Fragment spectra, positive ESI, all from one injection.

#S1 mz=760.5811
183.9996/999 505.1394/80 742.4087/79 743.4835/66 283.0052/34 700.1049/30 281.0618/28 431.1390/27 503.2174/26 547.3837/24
A weak lead: PC 34:1, C42H82NO8P, [M+H]+. A better scan would help confirm this. Eluted at 84.0 min.
Assigned peaks: 183.9996 = C3H7NO6P+

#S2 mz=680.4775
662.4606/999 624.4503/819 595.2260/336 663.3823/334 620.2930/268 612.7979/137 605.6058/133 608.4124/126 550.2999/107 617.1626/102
Ion formula probably C42H67NO4P+. Another ion of the same compound would help confirm this. Eluted at 84.1 min.

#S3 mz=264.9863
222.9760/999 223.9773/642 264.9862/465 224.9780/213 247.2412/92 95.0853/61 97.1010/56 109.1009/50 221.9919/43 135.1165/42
Precursor loses C2H2O to 222.9760. Eluted at 84.1 min.

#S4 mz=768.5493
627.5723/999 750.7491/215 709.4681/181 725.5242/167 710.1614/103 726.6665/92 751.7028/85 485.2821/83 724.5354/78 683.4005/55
Ion formula probably C43H79NO8P+. A better scan would help confirm this. Eluted at 84.1 min.
Assigned peaks: 627.5723 = C42H75O3+

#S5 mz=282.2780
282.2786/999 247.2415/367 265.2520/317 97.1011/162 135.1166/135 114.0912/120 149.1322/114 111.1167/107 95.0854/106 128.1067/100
A weak lead: FA 18:1 amide, C18H35NO, [M+H]+. Eluted at 84.2 min.
Assigned peaks: 95.0854 = C7H11+ | 97.1011 = C7H13+ | 111.1167 = C8H15+ | 114.0912 = C6H12NO+ | 128.1067 = C7H14NO+ | 135.1166 = C10H15+ | 149.1322 = C11H17+ | 247.2415 = C18H31+ | 265.2520 = C18H33O+ | 282.2786 = precursor

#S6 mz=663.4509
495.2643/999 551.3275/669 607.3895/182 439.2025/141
Likely Tris(2,4-di-tert-butylphenyl)phosphate, CC(C)(C)c1ccc(OP(=O)(Oc2ccc(C(C)(C)C)cc2C(C)(C)C)Oc2ccc(C(C)(C)C)cc2C(C)(C)C)c(C(C)(C)C)c1 (C42H63O4P, [M+H]+). Class: Organic phosphoric acids and derivatives. Eluted at 84.2 min.
Ranked candidates for C42H63O4P [M+H]+: 80% Tris(2,4-di-tert-butylphenyl)phosphate, CC(C)(C)c1ccc(OP(=O)(Oc2ccc(C(C)(C)C)cc2C(C)(C)C)Oc2ccc(C(C)(C)C)cc2C(C)(C)C)c(C(C)(C)C)c1 | 4% tris(3,5-ditert-butylphenyl) phosphate, CC(C)(C)c1cc(OP(=O)(Oc2cc(C(C)(C)C)cc(C(C)(C)C)c2)Oc2cc(C(C)(C)C)cc(C(C)(C)C)c2)cc(C(C)(C)C)c1 | 16% something else
Assigned peaks: 439.2025 = C26H32O4P+ | 495.2643 = C30H40O4P+ | 551.3275 = C34H48O4P+ | 607.3895 = C38H56O4P+

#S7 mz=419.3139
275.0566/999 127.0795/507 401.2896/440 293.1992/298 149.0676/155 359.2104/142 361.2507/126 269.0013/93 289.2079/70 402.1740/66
Ion formula probably C26H43O4+. A better scan would help confirm this. Some main peaks are unassigned, so the spectrum may be mixed. Eluted at 84.3 min.

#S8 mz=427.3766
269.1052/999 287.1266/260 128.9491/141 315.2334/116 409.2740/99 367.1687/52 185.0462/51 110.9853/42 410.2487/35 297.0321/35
The ion is C26H51O4+. A better scan would help confirm this. Some main peaks are unassigned, so the spectrum may be mixed. Eluted at 84.3 min.

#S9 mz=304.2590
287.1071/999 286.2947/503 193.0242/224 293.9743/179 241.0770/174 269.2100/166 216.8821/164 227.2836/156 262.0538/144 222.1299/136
The ion is C18H35NNaO+. Another ion of the same compound would help confirm this. Some main peaks are unassigned, so the spectrum may be mixed. Eluted at 84.4 min.

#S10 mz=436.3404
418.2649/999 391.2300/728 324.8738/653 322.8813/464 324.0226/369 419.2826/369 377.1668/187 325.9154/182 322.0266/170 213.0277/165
Ion formula probably C26H46NO4+. Some main peaks are unassigned, so the spectrum may be mixed. Eluted at 84.5 min.

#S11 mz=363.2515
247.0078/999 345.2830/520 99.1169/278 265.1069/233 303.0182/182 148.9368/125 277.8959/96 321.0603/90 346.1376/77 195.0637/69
Ion formula probably C22H35O4+. Some main peaks are unassigned, so the spectrum may be mixed. Eluted at 84.6 min.

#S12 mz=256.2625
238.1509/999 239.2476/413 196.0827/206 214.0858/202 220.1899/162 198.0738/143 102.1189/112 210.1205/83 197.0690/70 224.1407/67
Ion formula probably C16H34NO+. Some main peaks are unassigned, so the spectrum may be mixed. Eluted at 84.6 min.

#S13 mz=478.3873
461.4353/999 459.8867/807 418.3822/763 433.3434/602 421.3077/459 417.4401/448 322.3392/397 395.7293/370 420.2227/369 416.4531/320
Ion formula probably C29H52NO4+. A better scan would help confirm this. Eluted at 84.6 min.

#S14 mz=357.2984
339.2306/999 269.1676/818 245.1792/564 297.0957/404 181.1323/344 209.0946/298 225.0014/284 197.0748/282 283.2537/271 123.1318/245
Ion formula probably C21H41O4+. A better scan would help confirm this. Some main peaks are unassigned, so the spectrum may be mixed. Eluted at 84.7 min.

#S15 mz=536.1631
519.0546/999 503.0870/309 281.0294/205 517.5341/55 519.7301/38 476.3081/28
Likely siloxane background ion. A better scan would help confirm this. Eluted at 84.7 min.

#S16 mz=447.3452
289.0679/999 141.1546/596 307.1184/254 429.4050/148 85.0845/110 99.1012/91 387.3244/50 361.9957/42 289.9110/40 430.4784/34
Ion formula probably C28H47O4+. A better scan would help confirm this. Some main peaks are unassigned, so the spectrum may be mixed. Eluted at 84.7 min.

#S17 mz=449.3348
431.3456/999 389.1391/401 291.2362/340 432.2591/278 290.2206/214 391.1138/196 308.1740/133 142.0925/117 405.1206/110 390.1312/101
Ion formula probably C26H45N2O4+. A better scan would help confirm this. Eluted at 84.8 min.

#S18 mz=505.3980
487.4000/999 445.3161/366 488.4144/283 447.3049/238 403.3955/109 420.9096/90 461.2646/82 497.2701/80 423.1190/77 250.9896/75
Ion formula probably C30H53N2O4+. A better scan would help confirm this. Eluted at 84.8 min.

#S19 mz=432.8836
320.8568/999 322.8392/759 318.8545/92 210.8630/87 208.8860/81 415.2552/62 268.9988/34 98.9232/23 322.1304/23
Likely inorganic or metal-containing ion. A better scan would help confirm this. Eluted at 84.8 min.

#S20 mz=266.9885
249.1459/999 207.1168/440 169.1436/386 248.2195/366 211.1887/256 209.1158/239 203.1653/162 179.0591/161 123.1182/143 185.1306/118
Likely inorganic or metal-containing ion. A better scan would help confirm this. Eluted at 84.9 min.

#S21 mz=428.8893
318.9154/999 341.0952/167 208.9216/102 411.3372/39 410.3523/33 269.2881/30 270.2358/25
The ion is C9H16Cl6O4P+. A better scan would help confirm this. Eluted at 84.9 min.

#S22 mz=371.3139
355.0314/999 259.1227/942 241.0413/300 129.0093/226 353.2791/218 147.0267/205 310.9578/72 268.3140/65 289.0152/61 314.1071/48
The ion is C22H43O4+. A better scan would help confirm this. Some main peaks are unassigned, so the spectrum may be mixed. Eluted at 84.9 min.

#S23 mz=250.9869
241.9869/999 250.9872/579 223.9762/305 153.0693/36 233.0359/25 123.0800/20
Likely inorganic or metal-containing ion. Eluted at 84.9 min.

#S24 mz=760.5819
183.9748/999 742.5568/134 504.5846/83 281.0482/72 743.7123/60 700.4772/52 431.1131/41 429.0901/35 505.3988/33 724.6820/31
Ion formula probably C42H83NO8P+. A better scan would help confirm this. Some main peaks are unassigned, so the spectrum may be mixed. Eluted at 85.1 min.

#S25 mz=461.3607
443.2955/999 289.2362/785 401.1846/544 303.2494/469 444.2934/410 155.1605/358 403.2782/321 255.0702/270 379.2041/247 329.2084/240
Ion formula probably C29H49O4+. A better scan would help confirm this. Some main peaks are unassigned, so the spectrum may be mixed. Eluted at 85.1 min.

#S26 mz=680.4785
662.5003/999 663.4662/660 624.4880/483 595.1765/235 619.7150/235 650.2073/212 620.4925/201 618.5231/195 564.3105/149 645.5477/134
Ion formula probably C42H67NO4P+. Another ion of the same compound would help confirm this. Eluted at 85.3 min.

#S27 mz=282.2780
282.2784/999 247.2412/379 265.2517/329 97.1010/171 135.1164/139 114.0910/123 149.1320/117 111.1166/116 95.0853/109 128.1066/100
A weak lead: FA 18:1 amide, C18H35NO, [M+H]+. Eluted at 85.3 min.
Assigned peaks: 95.0853 = C7H11+ | 97.1010 = C7H13+ | 111.1166 = C8H15+ | 114.0910 = C6H12NO+ | 128.1066 = C7H14NO+ | 135.1164 = C10H15+ | 149.1320 = C11H17+ | 247.2412 = C18H31+ | 265.2517 = C18H33O+ | 282.2784 = precursor

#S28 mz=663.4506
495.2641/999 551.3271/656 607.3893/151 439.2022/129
Likely Tris(2,4-di-tert-butylphenyl)phosphate, CC(C)(C)c1ccc(OP(=O)(Oc2ccc(C(C)(C)C)cc2C(C)(C)C)Oc2ccc(C(C)(C)C)cc2C(C)(C)C)c(C(C)(C)C)c1 (C42H63O4P, [M+H]+). Class: Organic phosphoric acids and derivatives. Eluted at 85.3 min.
Ranked candidates for C42H63O4P [M+H]+: 80% Tris(2,4-di-tert-butylphenyl)phosphate, CC(C)(C)c1ccc(OP(=O)(Oc2ccc(C(C)(C)C)cc2C(C)(C)C)Oc2ccc(C(C)(C)C)cc2C(C)(C)C)c(C(C)(C)C)c1 | 4% tris(3,5-ditert-butylphenyl) phosphate, CC(C)(C)c1cc(OP(=O)(Oc2cc(C(C)(C)C)cc(C(C)(C)C)c2)Oc2cc(C(C)(C)C)cc(C(C)(C)C)c2)cc(C(C)(C)C)c1 | 16% something else
Assigned peaks: 439.2022 = C26H32O4P+ | 495.2641 = C30H40O4P+ | 551.3271 = C34H48O4P+ | 607.3893 = C38H56O4P+

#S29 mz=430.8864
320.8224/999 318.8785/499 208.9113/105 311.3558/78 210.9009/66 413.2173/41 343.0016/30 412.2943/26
Likely inorganic or metal-containing ion. A better scan would help confirm this. Eluted at 85.4 min.

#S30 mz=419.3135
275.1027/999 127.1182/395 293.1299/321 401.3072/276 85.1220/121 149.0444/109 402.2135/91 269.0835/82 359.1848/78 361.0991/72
Ion formula probably C26H43O4+. A better scan would help confirm this. Some main peaks are unassigned, so the spectrum may be mixed. Eluted at 85.4 min.

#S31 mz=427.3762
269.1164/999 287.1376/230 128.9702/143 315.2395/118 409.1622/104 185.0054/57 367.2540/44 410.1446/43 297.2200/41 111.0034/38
The ion is C26H51O4+. A better scan would help confirm this. Some main peaks are unassigned, so the spectrum may be mixed. Eluted at 85.4 min.

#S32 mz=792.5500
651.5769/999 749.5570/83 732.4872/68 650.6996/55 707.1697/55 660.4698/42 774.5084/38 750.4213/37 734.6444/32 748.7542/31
The ion is C45H79NO8P+. A better scan would help confirm this. Eluted at 85.5 min.

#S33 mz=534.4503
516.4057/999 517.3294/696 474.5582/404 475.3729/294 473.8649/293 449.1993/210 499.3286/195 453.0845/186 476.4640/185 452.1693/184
Ion formula probably C33H60NO4+. A better scan would help confirm this. Some main peaks are unassigned, so the spectrum may be mixed. Eluted at 85.6 min.

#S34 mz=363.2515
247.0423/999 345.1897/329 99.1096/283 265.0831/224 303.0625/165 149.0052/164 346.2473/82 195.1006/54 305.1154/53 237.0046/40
Ion formula probably C22H35O4+. A better scan would help confirm this. Some main peaks are unassigned, so the spectrum may be mixed. Eluted at 85.7 min.

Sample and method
Species: Mus musculus
MS platform: LTQ Orbitrap Velos
Time: 1 days
Method: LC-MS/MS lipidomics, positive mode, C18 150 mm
Material: brain cortex
Extract: MPLEx chloroform/methanol, lipid phase
Treatment: wild-type West Nile virus
Strain: C57BL/6J
Data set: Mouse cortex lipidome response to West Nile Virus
Tags: omics, lipidomics, WNV
Repository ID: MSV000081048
